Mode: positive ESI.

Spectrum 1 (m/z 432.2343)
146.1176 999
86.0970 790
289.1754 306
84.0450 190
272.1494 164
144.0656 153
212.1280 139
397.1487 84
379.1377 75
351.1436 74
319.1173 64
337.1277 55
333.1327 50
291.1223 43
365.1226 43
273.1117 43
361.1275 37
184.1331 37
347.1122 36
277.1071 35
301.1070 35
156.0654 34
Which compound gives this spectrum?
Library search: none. Formula candidates: C19H34N3O8+ (score 0.23, explains 74%). Small ions: 146.1176 C7H16NO2+, 144.0656 C6H10NO3+, 86.0970 C5H12N+, 84.0450 C4H6NO+. Eluted at 4.9 min.

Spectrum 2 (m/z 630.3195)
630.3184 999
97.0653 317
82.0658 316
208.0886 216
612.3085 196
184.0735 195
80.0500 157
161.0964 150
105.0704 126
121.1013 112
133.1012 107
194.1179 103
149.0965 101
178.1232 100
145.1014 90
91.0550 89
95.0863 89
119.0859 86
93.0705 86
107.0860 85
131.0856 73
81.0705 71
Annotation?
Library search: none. Formula candidates: C34H49NO8P+ (score 0.52, explains 100%); C41H44NO5+ (score 0.41, explains 94%). If right, neutral C34H48NO8P, [M+H]+. Under C34H49NO8P+: main product ions: 612.3085 C34H47NO7P+, 194.1179 C11H16NO2+, 184.0735 C5H15NO4P+, 178.1232 C11H16NO+, 161.0964 C11H13O+, 149.0965 C10H13O+, 131.0856 C10H11+, 121.1013 C9H13+, 119.0859 C9H11+, 107.0860 C8H11+, 105.0704 C8H9+, 97.0653 C6H9O+, 95.0863 C7H11+, 93.0705 C7H9+, 91.0550 C7H7+, 82.0658 C5H8N+, 81.0705 C6H9+, 80.0500 C5H6N+. Eluted at 10.3 min.

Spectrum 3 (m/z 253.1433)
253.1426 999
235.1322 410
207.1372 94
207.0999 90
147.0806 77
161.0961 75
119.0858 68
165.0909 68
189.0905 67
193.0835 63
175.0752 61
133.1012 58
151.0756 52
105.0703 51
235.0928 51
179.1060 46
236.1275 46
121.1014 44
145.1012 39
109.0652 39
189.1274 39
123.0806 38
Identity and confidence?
Composition C14H21O4+; not identified further. Eluted at 3.9 min.

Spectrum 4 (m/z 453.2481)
89.0603 999 C4H9O2+
107.0860 572 C8H11+
119.0856 499 C9H11+
81.0707 458 C6H9+
95.0860 442 C7H11+
109.1018 417 C8H13+
133.1012 417
133.0862 413
121.1014 399 C9H13+
109.0653 377 C7H9O+
157.1015 373
145.1013 370
173.0962 352
159.1170 350 C12H15+
143.0858 336 C11H11+
149.0962 327 C10H13O+
283.1688 320
311.1639 317
105.0702 308 C8H9+
215.1072 299 C14H15O2+
371.1852 297 C22H27O5+ (loss of C2H10O3)
147.0806 291 C10H11O+
What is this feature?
Likely formula C24H36O8 ([M+H]+, ion C24H37O8+). Eluted at 10.0 min.
Ranked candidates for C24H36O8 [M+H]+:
CC(=O)OC(C)C(C)(O)C(=O)OC1CCC2(C)CC(=O)C(=C(C)C)CC2C1(C)OC(C)=O 43%
something else 57%

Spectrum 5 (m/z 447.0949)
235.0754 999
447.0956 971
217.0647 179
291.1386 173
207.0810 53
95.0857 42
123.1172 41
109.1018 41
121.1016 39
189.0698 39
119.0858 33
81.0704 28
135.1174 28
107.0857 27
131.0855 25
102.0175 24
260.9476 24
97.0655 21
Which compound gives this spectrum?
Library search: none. Formula candidates: C21H20ClN2O7+ (score 0.29, explains 93%). Eluted at 11.2 min.

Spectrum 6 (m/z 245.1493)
245.1506 999 C11H21N2O4+ precursor
126.0549 202 C6H8NO2+
111.0444 157 C6H7O2+
144.0658 129 C6H10NO3+
146.0812 128 C6H12NO3+ (loss of C5H9NO)
203.1034 126 C8H15N2O4+ (loss of C3H6)
138.0552 125
157.1009 119
84.0448 112 C4H6NO+
116.0709 93 C5H10NO2+
110.0602 91 C6H8NO+
185.1320 90
153.0540 89 C8H9O3+ (loss of C3H12N2O)
83.0499 86 C5H7O+
105.0701 83 C8H9+
168.0647 81
97.0655 80 C6H9O+
227.1417 78
171.1168 73
85.0290 72 C4H5O2+
93.0704 71 C7H9+
109.0655 67 C7H9O+
Best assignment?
Likely formula C11H20N2O4 ([M+H]+, ion C11H21N2O4+). Eluted at 0.9 min.

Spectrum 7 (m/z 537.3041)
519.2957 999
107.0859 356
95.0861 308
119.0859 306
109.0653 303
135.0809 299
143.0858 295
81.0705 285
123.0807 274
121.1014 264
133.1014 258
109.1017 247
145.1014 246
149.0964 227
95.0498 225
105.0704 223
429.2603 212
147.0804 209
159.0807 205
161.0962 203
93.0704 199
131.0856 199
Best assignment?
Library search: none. Formula candidates: C29H45O9+ (score 0.83, explains 96%); C27H46NaO9+ (score 0.11, explains 100%). Under C29H45O9+: fragment formulas: 519.2957 C29H43O8+, 161.0962 C11H13O+, 159.0807 C11H11O+, 149.0964 C10H13O+, 147.0804 C10H11O+, 143.0858 C11H11+, 135.0809 C9H11O+, 131.0856 C10H11+, 123.0807 C8H11O+, 121.1014 C9H13+, 119.0859 C9H11+, 109.1017 C8H13+, 109.0653 C7H9O+, 107.0859 C8H11+, 105.0704 C8H9+, 95.0861 C7H11+, 95.0498 C6H7O+, 93.0704 C7H9+, 81.0705 C6H9+. Precursor loses H2O to 519.2957. Eluted at 9.6 min.

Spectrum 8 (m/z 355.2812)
355.2812 999 C19H40NaO4+ precursor
109.1014 337 C8H13+
95.0862 291 C7H11+
121.1012 269 C9H13+
81.0704 218 C6H9+
93.0706 218 C7H9+
147.1166 216 C11H15+
119.0860 211 C9H11+
105.0703 206 C8H9+
159.1175 186
269.2269 186
133.1017 183
145.1014 177
107.0860 167 C8H11+
173.1328 167
123.1171 162 C9H15+
203.1798 161
337.2897 161
157.1014 159
213.1636 158
161.1327 152 C12H17+
187.1488 139
Identity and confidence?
Likely formula C19H40O4 ([M+Na]+, ion C19H40NaO4+). Another ion of the same compound would help confirm this. Eluted at 11.1 min.

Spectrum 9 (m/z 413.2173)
243.1379 999
271.1328 871
331.1539 700 C19H23O5+ (loss of C2H10O3)
303.1590 645 C18H23O4+
299.1279 476 C18H19O4+
215.1070 360 C14H15O2+
247.1325 278 C15H19O3+
275.1643 253 C17H23O3+
215.1427 246 C15H19O+
225.1273 186 C16H17O+
187.1118 186 C13H15O+
363.1804 160 C20H27O6+ (loss of CH6O2)
243.1019 158
289.1423 136
321.1705 130 C18H25O5+ (loss of C3H8O3)
161.0959 127 C11H13O+
253.1223 127
275.1286 115
349.1647 109 C19H25O6+ (loss of C2H8O2)
317.1386 108 C18H21O5+ (loss of C3H12O3)
159.0809 102 C11H11O+
119.0857 100 C9H11+
Best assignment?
Ion formula probably C21H33O8+. Eluted at 9.5 min.

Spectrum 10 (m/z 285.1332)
141.0547 999 C7H9O3+
179.1066 853 C11H15O2+
121.1013 695 C9H13+
181.1221 652 C11H17O2+
99.0809 630 C6H11O+
127.0754 622 C7H11O2+
119.0857 601 C9H11+
165.0912 466 C10H13O2+
139.0753 443 C8H11O2+
187.0601 431 C8H11O5+ (loss of C6H10O)
153.1275 385 C10H17O+
225.1083 378
169.0501 371 C8H9O4+
235.1317 358
193.0859 345 C11H13O3+ (loss of C3H8O3)
133.1012 343
193.1224 332 C12H17O2+ (loss of C2H4O4)
93.0705 330 C7H9+
175.1117 323 C12H15O+
183.1172 313
105.0704 312 C8H9+
107.0860 311 C8H11+
Identity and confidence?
Likely formula C14H20O6 ([M+H]+, ion C14H21O6+). Eluted at 8.9 min.

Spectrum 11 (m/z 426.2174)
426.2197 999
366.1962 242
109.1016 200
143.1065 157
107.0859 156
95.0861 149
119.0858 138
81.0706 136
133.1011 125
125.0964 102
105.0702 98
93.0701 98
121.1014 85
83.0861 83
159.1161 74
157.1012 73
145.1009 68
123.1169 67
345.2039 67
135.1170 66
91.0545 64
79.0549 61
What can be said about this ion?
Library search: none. Formula candidates: C27H28N3O2+ (score 0.71, explains 92%). If right, neutral C27H27N3O2, [M+H]+. Under C27H28N3O2+: peaks explained: 366.1962 C25H24N3+, 143.1065 C8H15O2+, 135.1170 C10H15+, 125.0964 C8H13O+, 123.1169 C9H15+, 121.1014 C9H13+, 119.0858 C9H11+, 109.1016 C8H13+, 107.0859 C8H11+, 105.0702 C8H9+, 95.0861 C7H11+, 93.0701 C7H9+, 91.0545 C7H7+, 83.0861 C6H11+, 81.0706 C6H9+, 79.0549 C6H7+. Precursor loses C2H4O2 to 366.1962. Eluted at 10.8 min.

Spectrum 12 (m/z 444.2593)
285.1484 999
345.1696 836 C20H25O5+ (loss of C2H13NO3)
313.1434 782 C19H21O4+
377.1965 672 C21H29O6+ (loss of CH9NO2)
317.1744 563 C19H25O4+
257.1540 508
395.2082 500 C21H31O7+ (loss of CH7NO)
363.1802 478 C20H27O6+ (loss of C2H11NO2)
267.1380 317
229.1223 294 C15H17O2+
257.1177 292
239.1431 270 C17H19O+
303.1590 267
243.1384 208 C16H19O2+
331.1543 207 C19H23O5+
289.1441 181
271.1335 158
335.1846 156 C19H27O5+
289.1801 130
211.1122 128 C15H15O+
241.1588 123 C17H21O+
321.1694 119
Best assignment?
Likely formula C22H34O8 ([M+NH4]+, ion C22H38NO8+). Eluted at 9.7 min.

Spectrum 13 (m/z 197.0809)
197.0810 999 C10H13O4+ precursor
179.1065 666
151.0756 645 C9H11O2+ (loss of CH2O2)
137.0962 614
123.0806 553 C8H11O+ (loss of C2H2O3)
95.0860 476 C7H11+
119.0858 468 C9H11+ (loss of CH2O4)
109.1013 434 C8H13+ (loss of C2O4)
137.0600 411 C8H9O2+ (loss of C2H4O2)
154.0629 373 C8H10O3+•
135.1171 354
133.1011 337
107.0860 336 C8H11+ (loss of C2H2O4)
93.0705 335 C7H9+
81.0705 312 C6H9+
169.0862 308 C9H13O3+ (loss of CO)
105.0701 278 C8H9+ (loss of C2H4O4)
109.0651 274 C7H9O+ (loss of C3H4O3)
95.0495 237 C6H7O+
161.0960 227
182.0571 226 C9H10O4+•
165.0914 175
Which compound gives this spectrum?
Composition C10H13O4+; not identified further. Eluted at 8.9 min.

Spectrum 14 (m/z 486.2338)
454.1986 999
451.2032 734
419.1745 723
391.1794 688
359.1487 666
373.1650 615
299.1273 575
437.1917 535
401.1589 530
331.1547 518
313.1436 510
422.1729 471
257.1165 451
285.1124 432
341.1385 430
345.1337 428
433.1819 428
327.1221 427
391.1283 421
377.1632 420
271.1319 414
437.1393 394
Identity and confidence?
Likely formula C23H32O10 ([M+NH4]+, ion C23H36NO10+). Eluted at 7.3 min.

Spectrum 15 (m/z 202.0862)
160.0757 999 C10H10NO+ (loss of C2H2O)
202.0871 623 C12H12NO2+ precursor
188.0376 349
142.0324 121
115.0756 105
170.0598 100 C11H8NO+ (loss of CH4O)
174.0901 97
171.0650 93
184.0749 82
184.0434 60
84.0450 59 C4H6NO+
111.0442 59 C6H7O2+ (loss of C6H5N)
143.0726 54
125.0599 54 C7H9O2+ (loss of C5H3N)
135.0446 53 C8H7O2+ (loss of C4H5N)
167.1074 52
153.0554 50
185.0813 48
107.0498 45 C7H7O+ (loss of C5H5NO)
128.0714 44
109.0656 44 C7H9O+ (loss of C5H3NO)
174.1035 43
Identity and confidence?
Ion formula probably C12H12NO2+. Eluted at 4.0 min.

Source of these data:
Source given for the study: environmental samples
Acquired on: Q Exactive
Preparation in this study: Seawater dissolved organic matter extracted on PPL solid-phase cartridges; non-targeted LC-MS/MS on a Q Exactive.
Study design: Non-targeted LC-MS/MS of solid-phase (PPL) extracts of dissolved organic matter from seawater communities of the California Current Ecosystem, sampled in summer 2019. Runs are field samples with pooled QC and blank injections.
Extract: PPL solid-phase extraction
Material: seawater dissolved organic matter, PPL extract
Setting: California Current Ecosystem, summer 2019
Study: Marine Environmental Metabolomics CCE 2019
